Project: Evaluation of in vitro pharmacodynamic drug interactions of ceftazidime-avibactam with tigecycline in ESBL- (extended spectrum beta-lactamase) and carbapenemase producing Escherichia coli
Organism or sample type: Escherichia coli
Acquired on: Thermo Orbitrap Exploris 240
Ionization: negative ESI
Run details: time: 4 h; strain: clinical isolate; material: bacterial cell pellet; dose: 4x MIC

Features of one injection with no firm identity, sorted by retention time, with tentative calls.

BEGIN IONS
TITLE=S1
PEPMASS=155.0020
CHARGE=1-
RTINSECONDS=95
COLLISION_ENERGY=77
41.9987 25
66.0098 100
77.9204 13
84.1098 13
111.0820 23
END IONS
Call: Best ion formula, uncertain: C3H7O5S-. A better scan would help confirm this. Much of the strong signal is not assigned to this ion.

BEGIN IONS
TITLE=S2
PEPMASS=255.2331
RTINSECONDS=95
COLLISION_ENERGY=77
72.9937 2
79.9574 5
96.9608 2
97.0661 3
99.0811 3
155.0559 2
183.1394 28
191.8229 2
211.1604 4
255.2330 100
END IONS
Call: Composition C16H31O2-; not identified further. A better scan would help confirm this.
Peaks: 97.0661 = C6H9O- (C10H22O lost); 99.0811 = C6H11O- (C10H20O lost); 183.1394 = C11H19O2- (C5H12 lost); 255.2330 = precursor

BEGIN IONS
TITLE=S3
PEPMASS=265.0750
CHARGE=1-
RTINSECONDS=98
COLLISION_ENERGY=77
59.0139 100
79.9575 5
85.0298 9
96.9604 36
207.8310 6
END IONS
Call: Ion C10H17O6S-, likely [M-H]- of C10H18O6S; structure open. A better scan would help confirm this.
Peaks: 59.0139 = C2H3O2-; 85.0298 = C4H5O2- (C6H12O4S lost); 96.9604 = HO4S- (C10H16O2 lost)

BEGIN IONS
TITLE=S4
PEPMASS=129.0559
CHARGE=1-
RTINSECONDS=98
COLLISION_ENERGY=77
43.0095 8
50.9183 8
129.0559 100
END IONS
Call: Composition C6H9O3-; not identified further. A better scan would help confirm this.

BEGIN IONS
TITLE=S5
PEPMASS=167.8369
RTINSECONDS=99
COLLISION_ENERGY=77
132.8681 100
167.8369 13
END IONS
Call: Likely inorganic or metal-containing ion.

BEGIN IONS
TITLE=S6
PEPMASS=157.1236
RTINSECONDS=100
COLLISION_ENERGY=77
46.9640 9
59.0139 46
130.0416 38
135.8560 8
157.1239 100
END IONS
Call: Ion C9H17O2-, likely [M-H]- of C9H18O2; structure open. The spectrum may be mixed.

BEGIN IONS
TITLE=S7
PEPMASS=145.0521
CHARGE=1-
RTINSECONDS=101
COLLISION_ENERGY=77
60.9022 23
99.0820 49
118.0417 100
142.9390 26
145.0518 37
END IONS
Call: Ion C7H5N4-, likely [M-H]- of C7H6N4; structure open.
Peaks: 118.0417 = C6H4N3- (HCN lost); 145.0518 = precursor

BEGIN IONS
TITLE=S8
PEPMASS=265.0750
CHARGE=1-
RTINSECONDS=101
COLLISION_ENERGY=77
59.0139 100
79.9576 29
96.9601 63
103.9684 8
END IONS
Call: Best ion formula, uncertain: C10H17O6S-. A better scan would help confirm this.
Peaks: 59.0139 = C2H3O2-; 96.9601 = HO4S- (C10H16O2 lost)

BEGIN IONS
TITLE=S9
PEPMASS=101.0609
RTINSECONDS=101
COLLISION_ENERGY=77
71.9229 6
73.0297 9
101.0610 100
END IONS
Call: Ion C5H9O2-, likely [M-H]- of C5H10O2; structure open. A better scan would help confirm this.
Structure candidates for C5H10O2 [M-H]-, most likely first: 2-methylcyclobutane-1,1-diol, CC1CCC1(O)O, p=35%; Ethyl propionate, CCOC(=O)CC, p=9%; 1-hydroperoxy-3-methylbut-2-ene, CC(C)=CCOO, p=4%; something else, p=52%
Peaks: 73.0297 = C3H5O2- (C2H4 lost); 101.0610 = precursor

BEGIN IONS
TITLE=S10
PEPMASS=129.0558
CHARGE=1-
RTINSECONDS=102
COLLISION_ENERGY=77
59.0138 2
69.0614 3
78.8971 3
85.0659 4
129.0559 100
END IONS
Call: Ion C6H9O3-, likely [M-H]- of C6H10O3; structure open.
Structure candidates for C6H10O3 [M-H]-, most likely first: 3-hydroxy-4-methylpent-2-enoic acid, CC(C)C(O)=CC(=O)O, p=14%; 2-methyl-4-oxopentanoic acid, CC(=O)CC(C)C(=O)O, p=11%; something else, p=75%
Peaks: 59.0138 = C2H3O2- (C4H6O lost); 85.0659 = C5H9O- (CO2 lost); 129.0559 = precursor

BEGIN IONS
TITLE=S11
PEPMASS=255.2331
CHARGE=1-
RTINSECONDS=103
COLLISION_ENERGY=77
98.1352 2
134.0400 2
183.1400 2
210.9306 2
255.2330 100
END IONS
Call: Composition C16H31O2-; not identified further. May be an in-source fragment.

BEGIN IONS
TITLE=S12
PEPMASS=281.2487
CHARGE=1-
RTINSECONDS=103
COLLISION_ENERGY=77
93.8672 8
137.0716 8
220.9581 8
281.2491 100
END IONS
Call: Composition C18H33O2-; not identified further. May be an in-source fragment.

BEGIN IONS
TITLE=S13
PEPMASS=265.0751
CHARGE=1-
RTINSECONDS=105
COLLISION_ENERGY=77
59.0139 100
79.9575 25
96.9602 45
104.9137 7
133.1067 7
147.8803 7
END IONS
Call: Best ion formula, uncertain: C10H17O6S-. A better scan would help confirm this.
Peaks: 59.0139 = C2H3O2-; 96.9602 = HO4S- (C10H16O2 lost); 133.1067 = C7H17S- (C3O6 lost)

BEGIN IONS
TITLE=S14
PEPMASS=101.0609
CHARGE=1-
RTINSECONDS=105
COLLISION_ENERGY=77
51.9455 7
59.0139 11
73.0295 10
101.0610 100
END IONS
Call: Ion C5H9O2-, likely [M-H]- of C5H10O2; structure open.
Structure candidates for C5H10O2 [M-H]-, most likely first: 2-methylcyclobutane-1,1-diol, CC1CCC1(O)O, p=37%; Ethyl propionate, CCOC(=O)CC, p=5%; 2-methoxy-3-methylcyclopropan-1-ol, COC1C(C)C1O, p=3%; something else, p=55%
Peaks: 59.0139 = C2H3O2- (C3H6 lost); 73.0295 = C3H5O2- (C2H4 lost); 101.0610 = precursor

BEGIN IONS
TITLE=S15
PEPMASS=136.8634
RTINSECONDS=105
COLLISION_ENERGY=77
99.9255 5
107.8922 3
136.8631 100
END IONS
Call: Likely inorganic or metal-containing ion. A better scan would help confirm this. The spectrum may be mixed.

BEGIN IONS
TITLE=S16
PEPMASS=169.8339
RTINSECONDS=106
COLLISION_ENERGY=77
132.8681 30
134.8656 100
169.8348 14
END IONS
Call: Likely inorganic or metal-containing ion. A better scan would help confirm this.

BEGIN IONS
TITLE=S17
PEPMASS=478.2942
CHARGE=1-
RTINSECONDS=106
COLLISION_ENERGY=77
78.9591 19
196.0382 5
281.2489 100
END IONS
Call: Tentatively the lipid LPE 18:1 (C23H46NO7P, [M-H]-).
Peaks: 78.9591 = O3P-; 196.0382 = C5H11NO5P-; 281.2489 = C18H33O2- (C5H12NO5P lost)

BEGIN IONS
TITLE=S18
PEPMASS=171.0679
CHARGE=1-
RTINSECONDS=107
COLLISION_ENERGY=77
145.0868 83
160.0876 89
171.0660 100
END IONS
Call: Composition C9H7N4-; not identified further. A better scan would help confirm this. The spectrum may be mixed.

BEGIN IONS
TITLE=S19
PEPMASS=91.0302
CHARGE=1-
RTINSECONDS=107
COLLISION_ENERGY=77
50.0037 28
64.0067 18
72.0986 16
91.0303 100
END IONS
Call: Ion C5H3N2-, likely [M-H]- of C5H4N2; structure open.
Structure candidates for C5H4N2 [M-H]-, most likely first: Pyrrole-2-carbonitrile, N#Cc1ccc[nH]1, p=18%; 1H-pyrrole-3-carbonitrile, N#Cc1cc[nH]c1, p=4%; something else, p=78%
Peaks: 50.0037 = C3N- (C2H3N lost); 64.0067 = C3N2-•; 91.0303 = precursor

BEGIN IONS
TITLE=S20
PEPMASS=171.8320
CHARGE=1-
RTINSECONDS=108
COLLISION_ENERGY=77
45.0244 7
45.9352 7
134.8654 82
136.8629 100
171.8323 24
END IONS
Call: Likely inorganic or metal-containing ion.

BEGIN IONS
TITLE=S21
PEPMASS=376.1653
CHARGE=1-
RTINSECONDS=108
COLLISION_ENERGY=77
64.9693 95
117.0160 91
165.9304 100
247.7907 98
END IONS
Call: Composition C16H27ClN3O5-; not identified further. Another ion of the same compound would help confirm this. Much of the strong signal is not assigned to this ion.

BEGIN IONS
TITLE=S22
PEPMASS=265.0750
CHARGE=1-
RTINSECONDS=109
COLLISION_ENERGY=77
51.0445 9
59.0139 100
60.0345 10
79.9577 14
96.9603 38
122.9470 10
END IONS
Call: Ion C10H17O6S-, likely [M-H]- of C10H18O6S; structure open. A better scan would help confirm this.
Peaks: 59.0139 = C2H3O2-; 96.9603 = HO4S- (C10H16O2 lost)

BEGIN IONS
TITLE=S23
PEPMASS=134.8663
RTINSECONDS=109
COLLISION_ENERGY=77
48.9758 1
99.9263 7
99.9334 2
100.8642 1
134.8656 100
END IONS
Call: Likely inorganic or metal-containing ion. The spectrum may be mixed.

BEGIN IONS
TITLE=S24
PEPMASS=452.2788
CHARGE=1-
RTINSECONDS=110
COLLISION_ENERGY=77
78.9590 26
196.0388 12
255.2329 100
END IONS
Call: Probably LPE 16:0, C21H44NO7P, as [M-H]-.
Peaks: 78.9590 = O3P-; 196.0388 = C5H11NO5P-; 255.2329 = C16H31O2- (C5H12NO5P lost)

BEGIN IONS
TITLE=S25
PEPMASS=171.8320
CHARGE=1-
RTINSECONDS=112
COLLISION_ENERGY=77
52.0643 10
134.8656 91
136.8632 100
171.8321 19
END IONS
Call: Likely inorganic or metal-containing ion. A better scan would help confirm this.

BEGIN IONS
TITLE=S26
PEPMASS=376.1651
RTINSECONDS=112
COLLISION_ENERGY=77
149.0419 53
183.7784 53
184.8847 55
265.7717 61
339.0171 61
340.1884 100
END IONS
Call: Composition C16H27ClN3O5-; not identified further. Another ion of the same compound would help confirm this. Much of the strong signal is not assigned to this ion.

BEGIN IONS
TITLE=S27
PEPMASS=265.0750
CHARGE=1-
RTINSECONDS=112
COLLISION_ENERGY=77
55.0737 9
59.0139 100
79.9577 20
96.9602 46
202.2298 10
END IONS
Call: Best ion formula, uncertain: C10H17O6S-. A better scan would help confirm this.
Peaks: 59.0139 = C2H3O2-; 96.9602 = HO4S- (C10H16O2 lost)

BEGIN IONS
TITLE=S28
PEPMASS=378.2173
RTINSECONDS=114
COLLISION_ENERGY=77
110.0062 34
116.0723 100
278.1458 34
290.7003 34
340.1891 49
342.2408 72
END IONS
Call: Ion C17H33ClN3O4-, likely [M+Cl]- of C17H33N3O4; structure open. A better scan would help confirm this.
Peaks: 116.0723 = C5H10NO2-; 342.2408 = C17H32N3O4- (HCl lost)

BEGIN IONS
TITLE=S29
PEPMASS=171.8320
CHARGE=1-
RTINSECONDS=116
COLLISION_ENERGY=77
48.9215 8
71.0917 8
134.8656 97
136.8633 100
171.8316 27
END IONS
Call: Likely inorganic or metal-containing ion.

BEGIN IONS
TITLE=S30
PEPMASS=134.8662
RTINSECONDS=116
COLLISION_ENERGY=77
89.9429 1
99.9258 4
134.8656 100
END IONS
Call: Likely inorganic or metal-containing ion. The spectrum may be mixed.

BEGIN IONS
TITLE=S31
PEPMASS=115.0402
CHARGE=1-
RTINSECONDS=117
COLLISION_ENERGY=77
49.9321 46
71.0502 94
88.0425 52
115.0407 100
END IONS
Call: Ion C5H7O3-, likely [M-H]- of C5H8O3; structure open.

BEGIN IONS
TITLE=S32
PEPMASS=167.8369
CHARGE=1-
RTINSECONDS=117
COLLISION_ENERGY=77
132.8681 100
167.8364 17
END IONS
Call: Likely inorganic or metal-containing ion.

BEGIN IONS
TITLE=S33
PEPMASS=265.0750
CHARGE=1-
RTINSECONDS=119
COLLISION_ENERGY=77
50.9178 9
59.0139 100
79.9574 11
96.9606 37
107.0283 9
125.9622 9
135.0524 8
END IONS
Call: Ion C10H17O6S-, likely [M-H]- of C10H18O6S; structure open. A better scan would help confirm this.
Peaks: 59.0139 = C2H3O2-; 96.9606 = HO4S- (C10H16O2 lost)

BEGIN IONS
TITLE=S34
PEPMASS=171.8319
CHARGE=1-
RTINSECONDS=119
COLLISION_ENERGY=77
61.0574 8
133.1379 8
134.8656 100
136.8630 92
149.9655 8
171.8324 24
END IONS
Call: Likely inorganic or metal-containing ion.
